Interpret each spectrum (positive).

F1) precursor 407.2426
167.070, 100% <C9H11O3+>
125.060, 68% <C7H9O2+>
259.169, 40% <C17H23O2+>
241.159, 36% <C17H21O+>
371.222, 31% <C23H31O4+ loss of 2 H2O>
233.154, 30% <C15H21O2+>
111.044, 28% <C6H7O2+>
175.148, 28% <C13H19+>
115.039, 25% <C5H7O3+>
121.065, 23% <C8H9O+>
353.211, 23% <C23H29O3+ loss of 3 H2O>
215.143, 23% <C15H19O+>
147.117, 22% <C11H15+>
149.096, 22% <C10H13O+>
What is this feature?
C23H35O6+; most likely C23H34O6 as [M+H]+. No structure assigned. It comes off at 5.1 min.

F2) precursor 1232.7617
1232.764, 100% <C62H110N3O21+ precursor>
122.060, 87% <C7H8NO+>
1188.773, 81% <C61H110N3O19+ loss of CO2>
363.192, 81% <C19H27N2O5+>
320.124, 58% <C15H18N3O5+>
338.135, 58% <C15H20N3O6+>
365.150, 47% <C21H21N2O4+>
437.203, 47% <C19H33O11+>
383.160, 45% <C21H23N2O5+>
317.186, 39% <C18H25N2O3+>
464.218, 38% <C26H30N3O5+>
1170.762, 35% <C61H108N3O18+ loss of CH2O3>
1214.752, 35% <C62H108N3O20+ loss of H2O>
296.128, 32% <C18H18NO3+>
What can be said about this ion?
C62H110N3O21+; most likely C62H109N3O21 as [M+H]+. No structure assigned. A better scan would help confirm this. It comes off at 5.1 min.

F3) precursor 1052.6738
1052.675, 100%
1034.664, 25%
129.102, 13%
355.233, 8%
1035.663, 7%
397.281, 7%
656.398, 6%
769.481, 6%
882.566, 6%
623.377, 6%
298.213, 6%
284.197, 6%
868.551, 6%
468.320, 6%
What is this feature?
Neutral losses: H2O to 1034.664. Fragments with one fitting formula: 129.102 C6H13N2O+. It comes off at 5.1 min.

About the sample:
Species: Streptomyces sp.
MS platform: Q Exactive
Sample: medium: ISP-2 agar; material: culture extract; method: C18 reversed phase, positive mode DDA, Q Exactive; time: 14 days; extract: methanol
Title: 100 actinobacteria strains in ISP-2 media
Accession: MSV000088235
